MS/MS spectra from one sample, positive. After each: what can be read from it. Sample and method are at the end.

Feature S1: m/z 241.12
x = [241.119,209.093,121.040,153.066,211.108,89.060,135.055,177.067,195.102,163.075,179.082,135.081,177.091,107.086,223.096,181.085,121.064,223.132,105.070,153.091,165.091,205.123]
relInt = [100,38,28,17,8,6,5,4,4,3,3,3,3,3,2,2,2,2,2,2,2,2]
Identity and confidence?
Low-mass fragments fit 165.091 C10H13O2+, 153.091 C9H13O2+, 153.066 C7H9N2O2+, 135.081 C9H11O+, 107.086 C8H11+, 105.070 C8H9+, 89.060 C4H9O2+. Commonly read as 89.060 (polyethylene glycol unit), though other structures fit. RT = 3.8 min

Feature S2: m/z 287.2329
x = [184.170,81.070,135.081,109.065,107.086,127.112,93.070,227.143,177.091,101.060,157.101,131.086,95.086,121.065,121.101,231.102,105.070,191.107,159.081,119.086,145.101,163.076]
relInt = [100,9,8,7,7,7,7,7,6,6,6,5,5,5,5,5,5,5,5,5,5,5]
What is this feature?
Low-mass fragments fit 127.112 C8H15O+, 121.101 C9H13+, 109.065 C7H9O+, 107.086 C8H11+, 101.060 C5H9O2+, 95.086 C7H11+, 93.070 C7H9+, 81.070 C6H9+. RT = 5.5 min

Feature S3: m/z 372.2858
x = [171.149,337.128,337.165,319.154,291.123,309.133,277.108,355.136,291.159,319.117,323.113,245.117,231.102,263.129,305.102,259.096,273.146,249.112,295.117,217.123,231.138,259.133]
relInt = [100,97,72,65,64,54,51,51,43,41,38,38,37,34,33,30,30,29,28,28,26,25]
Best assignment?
Low-mass fragments fit 171.149 C9H19N2O+. RT = 5.6 min

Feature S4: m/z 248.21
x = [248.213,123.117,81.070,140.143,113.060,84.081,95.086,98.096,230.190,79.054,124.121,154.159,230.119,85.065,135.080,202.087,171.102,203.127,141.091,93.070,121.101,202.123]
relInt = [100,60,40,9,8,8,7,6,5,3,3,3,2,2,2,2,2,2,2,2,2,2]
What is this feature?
Low-mass fragments fit 140.143 C9H18N+, 123.117 C9H15+, 98.096 C6H12N+, 95.086 C7H11+, 84.081 C5H10N+, 81.070 C6H9+. RT = 6.0 min

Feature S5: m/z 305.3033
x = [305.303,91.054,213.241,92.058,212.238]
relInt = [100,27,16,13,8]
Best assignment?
Ion formula C21H38N+; adduct and structure open. Likely class: Benzene and substituted derivatives. The selected precursor is its M+1 isotope peak. RT = 10.0 min

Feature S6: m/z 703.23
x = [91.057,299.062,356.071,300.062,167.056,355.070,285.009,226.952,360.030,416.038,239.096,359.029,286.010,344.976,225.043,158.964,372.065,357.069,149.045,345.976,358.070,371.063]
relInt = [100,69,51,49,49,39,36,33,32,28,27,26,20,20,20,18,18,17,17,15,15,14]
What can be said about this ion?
Low-mass fragments fit 149.045 C5H9O5+. RT = 12.8 min

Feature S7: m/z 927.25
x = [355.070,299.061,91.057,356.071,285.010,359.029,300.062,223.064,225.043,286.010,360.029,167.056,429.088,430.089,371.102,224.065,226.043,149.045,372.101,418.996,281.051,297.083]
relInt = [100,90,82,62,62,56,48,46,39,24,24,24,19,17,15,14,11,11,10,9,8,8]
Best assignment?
Likely siloxane background ion. RT = 12.9 min

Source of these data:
Source given for the study: environmental samples
Acquired on: Q Exactive
Extract: solid-phase extraction (PPL)
Material: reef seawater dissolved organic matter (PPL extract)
Setting: coral reef, Moorea
Project: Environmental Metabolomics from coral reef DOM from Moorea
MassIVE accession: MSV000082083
